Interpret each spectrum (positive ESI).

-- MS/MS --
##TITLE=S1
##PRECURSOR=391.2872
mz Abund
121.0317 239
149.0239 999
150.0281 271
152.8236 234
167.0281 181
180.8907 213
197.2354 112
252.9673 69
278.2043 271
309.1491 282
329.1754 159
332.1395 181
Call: C24H39O4+; most likely C24H38O4 as [M+H]+. No structure assigned. Much of the strong signal is not assigned to this ion. RT 144 s.

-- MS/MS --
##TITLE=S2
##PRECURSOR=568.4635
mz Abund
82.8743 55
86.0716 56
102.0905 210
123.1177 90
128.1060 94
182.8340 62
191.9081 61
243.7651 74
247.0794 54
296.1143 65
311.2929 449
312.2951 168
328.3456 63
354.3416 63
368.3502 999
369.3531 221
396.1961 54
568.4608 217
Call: C33H62NO6+; most likely C33H61NO6 as [M+H]+. No structure assigned. RT 389 s.
Possible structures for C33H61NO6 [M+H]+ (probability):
  CCCCCCCCCCCCCCCCCC(=O)OCCN1C(C)(C)CC(OC(=O)CCC(=O)O)CC1(C)C (in silico) 0.22
  not listed 0.78
Peak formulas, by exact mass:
  102.0905: C5H12NO+
  123.1177: C9H15+
  128.1060: C7H14NO+
  311.2929: C20H39O2+
  368.3502: C23H46NO2+
  568.4608: C33H62NO6+ precursor

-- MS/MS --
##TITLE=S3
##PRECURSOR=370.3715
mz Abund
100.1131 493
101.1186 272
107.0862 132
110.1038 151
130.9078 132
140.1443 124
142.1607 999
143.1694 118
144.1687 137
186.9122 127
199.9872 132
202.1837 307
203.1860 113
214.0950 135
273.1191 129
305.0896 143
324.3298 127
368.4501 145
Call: Ion formula probably C23H48NO2+. A better scan would help confirm this. Much of the strong signal is not assigned to this ion. RT 360 s.

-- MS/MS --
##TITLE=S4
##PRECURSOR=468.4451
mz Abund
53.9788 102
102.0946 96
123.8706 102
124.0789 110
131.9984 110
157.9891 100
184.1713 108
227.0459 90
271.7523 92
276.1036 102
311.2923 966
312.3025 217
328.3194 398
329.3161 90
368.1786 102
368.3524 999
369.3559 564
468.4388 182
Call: [M+H]+ of C29H57NO3; probably CCCCCCCCCCCCCCCCCC(=O)OCCN1C(C)(C)CC(O)CC1(C)C or a near isomer. Likely class: Fatty Acyls. A better scan would help confirm this. RT 382 s.
Possible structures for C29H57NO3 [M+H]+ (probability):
  CCCCCCCCCCCCCCCCCC(=O)OCCN1C(C)(C)CC(O)CC1(C)C 0.70
  not listed 0.30
Peak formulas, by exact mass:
  311.2923: C20H39O2+
  328.3194: C20H42NO2+
  368.3524: C23H46NO2+
  468.4388: C29H58NO3+ precursor

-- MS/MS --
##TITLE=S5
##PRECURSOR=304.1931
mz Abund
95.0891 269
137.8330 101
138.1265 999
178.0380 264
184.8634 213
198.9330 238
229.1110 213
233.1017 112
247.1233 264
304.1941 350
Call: Likely Methylatropine, C[N+]1(C)C2CCC1CC(OC(=O)C(CO)c1ccccc1)C2 (C18H26NO3, [M]+). RT 171 s.

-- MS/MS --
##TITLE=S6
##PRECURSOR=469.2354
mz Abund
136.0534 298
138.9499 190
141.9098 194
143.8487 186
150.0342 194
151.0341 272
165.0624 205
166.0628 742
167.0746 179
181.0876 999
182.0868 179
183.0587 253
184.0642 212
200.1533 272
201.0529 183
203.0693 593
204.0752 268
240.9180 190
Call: [M+H]+ of C27H30F2N2O3; best candidate, uncertain: lomerizine, COc1ccc(CN2CCN(C(c3ccc(F)cc3)c3ccc(F)cc3)CC2)c(OC)c1OC. RT 287 s.
Possible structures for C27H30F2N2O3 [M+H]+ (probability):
  lomerizine, COc1ccc(CN2CCN(C(c3ccc(F)cc3)c3ccc(F)cc3)CC2)c(OC)c1OC 0.59
  not listed 0.41
Peak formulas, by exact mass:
  151.0341: C9H5F2+
  201.0529: C12H9O3+
  203.0693: C12H11O3+

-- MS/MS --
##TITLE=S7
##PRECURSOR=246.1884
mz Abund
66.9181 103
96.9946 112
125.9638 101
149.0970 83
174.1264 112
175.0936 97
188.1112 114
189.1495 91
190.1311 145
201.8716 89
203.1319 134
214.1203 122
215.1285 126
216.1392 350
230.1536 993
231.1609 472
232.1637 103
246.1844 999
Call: Ion formula probably C16H24NO+. A better scan would help confirm this. RT 388 s.
Peak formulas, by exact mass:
  149.0970: C10H13O+ (C6H11N lost)
  174.1264: C12H16N+ (C4H8O lost)
  216.1392: C14H18NO+ (C2H6 lost)
  230.1536: C15H20NO+ (CH4 lost)
  246.1844: C16H24NO+ precursor

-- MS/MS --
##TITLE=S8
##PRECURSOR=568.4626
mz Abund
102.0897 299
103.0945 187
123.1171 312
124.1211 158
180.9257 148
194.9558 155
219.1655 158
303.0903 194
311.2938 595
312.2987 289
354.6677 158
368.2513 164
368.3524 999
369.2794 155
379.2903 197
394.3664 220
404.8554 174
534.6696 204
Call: C33H62NO6+; most likely C33H61NO6 as [M+H]+. No structure assigned. A better scan would help confirm this. RT 391 s.
Possible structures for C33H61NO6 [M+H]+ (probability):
  CCCCCCCCCCCCCCCCCC(=O)OCCN1C(C)(C)CC(OC(=O)CCC(=O)O)CC1(C)C (in silico) 0.18
  not listed 0.82
Peak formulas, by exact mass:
  102.0897: C5H12NO+
  123.1171: C9H15+
  311.2938: C20H39O2+
  368.3524: C23H46NO2+
  394.3664: C25H48NO2+

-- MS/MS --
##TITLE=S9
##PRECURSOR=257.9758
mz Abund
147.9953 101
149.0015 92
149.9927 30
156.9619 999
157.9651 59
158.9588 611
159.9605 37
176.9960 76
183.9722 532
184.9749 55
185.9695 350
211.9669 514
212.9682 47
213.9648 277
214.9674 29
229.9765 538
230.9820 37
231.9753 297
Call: C10H6Cl2NO3+; most likely C10H5Cl2NO3 as [M+H]+. No structure assigned. Likely class: Quinolines and derivatives. RT 219 s.
Possible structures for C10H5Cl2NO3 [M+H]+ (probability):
  5,7-Dichlorokynurenic acid, O=C(O)c1cc(=O)c2c(Cl)cc(Cl)cc2[nH]1 0.43
  7,8-dichloro-4-oxo-1H-quinoline-2-carboxylic acid, O=C(O)c1cc(=O)c2ccc(Cl)c(Cl)c2[nH]1 0.05
  not listed 0.52
Peak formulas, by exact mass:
  156.9619: C7H3Cl2+
  183.9722: C8H4Cl2N+ (C2H2O3 lost)
  211.9669: C9H4Cl2NO+ (CH2O2 lost)
  229.9765: C9H6Cl2NO2+ (CO lost)

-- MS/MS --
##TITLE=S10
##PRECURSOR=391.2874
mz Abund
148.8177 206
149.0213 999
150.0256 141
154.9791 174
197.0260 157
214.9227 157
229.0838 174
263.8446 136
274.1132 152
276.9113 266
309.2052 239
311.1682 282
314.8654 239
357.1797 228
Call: Ion formula probably C24H39O4+. A better scan would help confirm this. Much of the strong signal is not assigned to this ion. RT 145 s.

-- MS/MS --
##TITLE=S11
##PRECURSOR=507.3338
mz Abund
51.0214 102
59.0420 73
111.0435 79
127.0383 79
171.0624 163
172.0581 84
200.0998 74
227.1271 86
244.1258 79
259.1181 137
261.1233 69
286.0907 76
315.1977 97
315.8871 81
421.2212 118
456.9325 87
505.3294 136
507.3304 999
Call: Ion formula probably C29H47O7+. A better scan would help confirm this. RT 374 s.

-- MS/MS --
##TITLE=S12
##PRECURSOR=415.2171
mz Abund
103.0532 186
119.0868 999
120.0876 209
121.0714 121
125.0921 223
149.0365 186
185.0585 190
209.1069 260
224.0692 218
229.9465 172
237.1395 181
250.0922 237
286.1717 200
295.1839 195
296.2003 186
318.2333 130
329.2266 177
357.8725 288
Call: Ion formula probably C24H32ClN2O2+. A better scan would help confirm this. RT 316 s.
Peak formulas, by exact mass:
  103.0532: C8H7+
  119.0868: C9H11+
  185.0585: C12H9O2+
  224.0692: C14H10NO2+
  295.1839: C18H28ClO+
  296.2003: C20H26NO+

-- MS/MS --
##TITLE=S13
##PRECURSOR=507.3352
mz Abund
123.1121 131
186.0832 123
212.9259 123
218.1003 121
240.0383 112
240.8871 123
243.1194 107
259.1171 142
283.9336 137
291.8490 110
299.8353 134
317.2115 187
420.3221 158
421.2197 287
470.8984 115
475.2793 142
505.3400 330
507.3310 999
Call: Ion formula probably C29H47O7+. A better scan would help confirm this. Much of the strong signal is not assigned to this ion. RT 373 s.

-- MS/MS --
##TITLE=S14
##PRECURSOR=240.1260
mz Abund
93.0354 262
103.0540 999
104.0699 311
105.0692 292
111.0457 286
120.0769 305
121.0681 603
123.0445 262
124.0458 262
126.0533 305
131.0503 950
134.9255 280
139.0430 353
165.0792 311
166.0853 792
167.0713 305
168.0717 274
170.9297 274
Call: Ion formula probably C12H18NO4+. A better scan would help confirm this. RT 167 s.
Possible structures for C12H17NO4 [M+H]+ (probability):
  Methyldopate, CCOC(=O)C(C)(N)Cc1ccc(O)c(O)c1 0.11
  not listed 0.89
Peak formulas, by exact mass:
  103.0540: C8H7+
  104.0699: C4H10NO2+
  105.0692: C8H9+
  123.0445: C7H7O2+
  126.0533: C6H8NO2+
  131.0503: C9H7O+
  166.0853: C9H12NO2+ (C3H6O2 lost)
  167.0713: C9H11O3+ (C3H7NO lost)

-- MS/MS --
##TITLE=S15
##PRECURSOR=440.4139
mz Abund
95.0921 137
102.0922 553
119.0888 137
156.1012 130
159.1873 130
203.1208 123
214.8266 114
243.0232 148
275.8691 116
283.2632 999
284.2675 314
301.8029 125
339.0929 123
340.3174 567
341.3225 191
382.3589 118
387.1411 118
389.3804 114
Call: Ion formula probably C27H54NO3+. A better scan would help confirm this. RT 360 s.

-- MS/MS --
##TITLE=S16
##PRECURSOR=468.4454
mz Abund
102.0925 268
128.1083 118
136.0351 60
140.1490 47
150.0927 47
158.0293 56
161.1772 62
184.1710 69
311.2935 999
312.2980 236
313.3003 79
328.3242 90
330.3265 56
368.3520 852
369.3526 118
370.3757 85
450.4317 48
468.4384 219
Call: Tentatively CCCCCCCCCCCCCCCCCC(=O)OCCN1C(C)(C)CC(O)CC1(C)C or a related isomer (C29H57NO3, [M+H]+). RT 383 s.
Possible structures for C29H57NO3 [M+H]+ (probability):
  CCCCCCCCCCCCCCCCCC(=O)OCCN1C(C)(C)CC(O)CC1(C)C 0.64
  not listed 0.36
Peak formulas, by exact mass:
  102.0925: C5H12NO+
  128.1083: C7H14NO+
  150.0927: C9H12NO+
  184.1710: C11H22NO+
  311.2935: C20H39O2+
  368.3520: C23H46NO2+
  450.4317: C29H56NO2+ (H2O lost)
  468.4384: C29H58NO3+ precursor

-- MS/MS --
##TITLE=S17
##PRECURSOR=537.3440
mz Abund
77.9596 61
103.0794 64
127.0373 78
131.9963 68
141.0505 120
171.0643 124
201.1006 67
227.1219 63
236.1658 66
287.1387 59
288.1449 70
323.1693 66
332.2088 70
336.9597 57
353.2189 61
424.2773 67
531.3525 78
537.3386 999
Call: Ion formula probably C28H50NaO8+. A better scan would help confirm this. RT 353 s.

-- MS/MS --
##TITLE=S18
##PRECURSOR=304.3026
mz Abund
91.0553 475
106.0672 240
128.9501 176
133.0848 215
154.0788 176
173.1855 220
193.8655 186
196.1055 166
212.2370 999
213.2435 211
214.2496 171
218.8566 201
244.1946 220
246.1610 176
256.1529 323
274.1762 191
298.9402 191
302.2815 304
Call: Ion formula C21H38N+; adduct and structure open. RT 327 s.

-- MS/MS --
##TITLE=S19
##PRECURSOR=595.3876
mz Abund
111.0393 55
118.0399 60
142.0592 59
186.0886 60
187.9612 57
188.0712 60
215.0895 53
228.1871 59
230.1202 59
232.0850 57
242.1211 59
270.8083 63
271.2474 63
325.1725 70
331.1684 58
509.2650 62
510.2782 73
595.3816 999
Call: Ion formula probably C33H55O9+. A better scan would help confirm this. RT 370 s.

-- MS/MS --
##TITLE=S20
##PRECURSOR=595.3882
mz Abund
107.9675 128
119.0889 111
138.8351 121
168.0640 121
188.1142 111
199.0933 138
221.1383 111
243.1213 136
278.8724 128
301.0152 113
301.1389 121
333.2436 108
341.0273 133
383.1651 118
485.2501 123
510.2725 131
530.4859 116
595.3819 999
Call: Ion formula probably C33H55O9+. A better scan would help confirm this. RT 370 s.

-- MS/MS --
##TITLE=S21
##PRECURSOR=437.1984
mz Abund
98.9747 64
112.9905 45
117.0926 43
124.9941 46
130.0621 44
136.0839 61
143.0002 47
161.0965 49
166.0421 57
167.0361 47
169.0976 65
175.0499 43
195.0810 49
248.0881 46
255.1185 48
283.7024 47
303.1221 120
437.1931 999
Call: Ion formula probably C24H30NaO6+. This ion alone may not settle the call. RT 313 s.

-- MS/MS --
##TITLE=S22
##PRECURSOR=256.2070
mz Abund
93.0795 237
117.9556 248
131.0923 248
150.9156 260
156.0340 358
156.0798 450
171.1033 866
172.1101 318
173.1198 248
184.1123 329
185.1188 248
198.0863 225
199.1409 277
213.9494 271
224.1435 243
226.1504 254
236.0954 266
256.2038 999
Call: Ion formula probably C18H26N+. A better scan would help confirm this. Much of the strong signal is not assigned to this ion. RT 348 s.

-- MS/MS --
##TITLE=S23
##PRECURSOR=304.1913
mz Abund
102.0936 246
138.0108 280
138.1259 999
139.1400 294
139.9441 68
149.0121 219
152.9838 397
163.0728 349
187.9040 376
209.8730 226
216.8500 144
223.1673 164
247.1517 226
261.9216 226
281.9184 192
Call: Ion formula probably C18H26NO3+. A better scan would help confirm this. Much of the strong signal is not assigned to this ion. RT 163 s.

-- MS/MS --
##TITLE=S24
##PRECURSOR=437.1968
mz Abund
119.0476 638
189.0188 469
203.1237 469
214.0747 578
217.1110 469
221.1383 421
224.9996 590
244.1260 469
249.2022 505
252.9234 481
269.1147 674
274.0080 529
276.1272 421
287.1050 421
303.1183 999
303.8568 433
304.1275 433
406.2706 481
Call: Ion formula probably C24H30NaO6+. This ion alone may not settle the call. RT 329 s.

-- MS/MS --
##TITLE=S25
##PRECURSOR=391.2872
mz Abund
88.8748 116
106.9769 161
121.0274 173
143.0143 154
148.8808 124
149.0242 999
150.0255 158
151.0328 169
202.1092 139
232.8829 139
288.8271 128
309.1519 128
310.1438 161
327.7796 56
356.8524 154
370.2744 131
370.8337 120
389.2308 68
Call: Tentatively Dioctyl Phthalate, CCCCCCCCOC(=O)c1ccccc1C(=O)OCCCCCCCC or a related isomer (C24H38O4, [M+H]+). Much of the strong signal is not assigned to this ion. RT 143 s.

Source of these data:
MS platform: maXis
Preparation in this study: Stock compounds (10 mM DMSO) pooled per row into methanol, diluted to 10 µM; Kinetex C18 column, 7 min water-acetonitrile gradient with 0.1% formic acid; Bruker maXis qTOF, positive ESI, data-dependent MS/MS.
Extract: methanol
Dose: 10 µM
Run type: standard
Project: NIH Pharmacologically Active Library
MassIVE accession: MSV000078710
